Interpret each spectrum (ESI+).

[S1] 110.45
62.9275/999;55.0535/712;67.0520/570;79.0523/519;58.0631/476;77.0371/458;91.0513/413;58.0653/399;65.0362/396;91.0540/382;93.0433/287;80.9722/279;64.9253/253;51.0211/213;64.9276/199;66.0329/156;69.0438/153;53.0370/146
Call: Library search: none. Formula: undetermined. Retention 28.2 min.

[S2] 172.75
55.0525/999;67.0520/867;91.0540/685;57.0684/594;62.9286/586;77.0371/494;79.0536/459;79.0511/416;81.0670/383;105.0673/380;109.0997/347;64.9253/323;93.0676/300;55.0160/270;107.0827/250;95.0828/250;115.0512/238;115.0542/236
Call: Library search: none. Formula: undetermined. Retention 28.2 min.

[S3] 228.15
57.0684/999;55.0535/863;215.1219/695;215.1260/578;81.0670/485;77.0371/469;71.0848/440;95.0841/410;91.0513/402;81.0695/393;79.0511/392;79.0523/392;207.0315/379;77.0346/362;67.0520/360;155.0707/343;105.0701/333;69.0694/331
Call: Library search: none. Formula: undetermined. By mass alone: 105.0701 C8H9+, 81.0695 C6H9+. Retention 28.2 min.

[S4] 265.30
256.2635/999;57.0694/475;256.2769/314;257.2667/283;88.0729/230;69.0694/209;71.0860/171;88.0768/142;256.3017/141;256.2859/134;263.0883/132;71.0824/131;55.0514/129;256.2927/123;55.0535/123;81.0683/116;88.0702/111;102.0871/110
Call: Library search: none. Formula: undetermined. Retention 28.2 min.

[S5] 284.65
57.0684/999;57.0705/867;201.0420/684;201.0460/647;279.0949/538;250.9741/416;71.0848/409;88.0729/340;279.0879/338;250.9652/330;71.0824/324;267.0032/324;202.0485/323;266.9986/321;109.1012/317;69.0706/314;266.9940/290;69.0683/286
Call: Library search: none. Formula: undetermined. Retention 28.2 min.

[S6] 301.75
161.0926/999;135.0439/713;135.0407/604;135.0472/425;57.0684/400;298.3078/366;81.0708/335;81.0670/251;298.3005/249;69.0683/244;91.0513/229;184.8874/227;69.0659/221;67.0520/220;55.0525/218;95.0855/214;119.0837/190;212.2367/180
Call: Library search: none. Formula: undetermined. By mass alone: 95.0855 C7H11+. Retention 28.2 min.

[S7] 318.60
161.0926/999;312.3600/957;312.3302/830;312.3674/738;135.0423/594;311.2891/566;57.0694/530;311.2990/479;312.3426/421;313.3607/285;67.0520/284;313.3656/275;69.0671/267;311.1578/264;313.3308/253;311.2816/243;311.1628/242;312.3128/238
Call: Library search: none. Formula: undetermined. Retention 28.2 min.

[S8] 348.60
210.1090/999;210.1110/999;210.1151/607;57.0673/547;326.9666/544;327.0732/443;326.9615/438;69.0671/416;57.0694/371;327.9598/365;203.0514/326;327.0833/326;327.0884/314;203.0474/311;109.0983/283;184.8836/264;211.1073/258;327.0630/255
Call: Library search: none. Formula: undetermined. Retention 28.2 min.

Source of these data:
Source given for the study: Water
Study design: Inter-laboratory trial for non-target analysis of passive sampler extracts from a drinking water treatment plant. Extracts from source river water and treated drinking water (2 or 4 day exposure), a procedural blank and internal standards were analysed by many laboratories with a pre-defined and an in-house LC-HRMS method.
Sample: material: drinking water passive sampler extract; method: pre-defined method, reversed-phase LC-HRMS
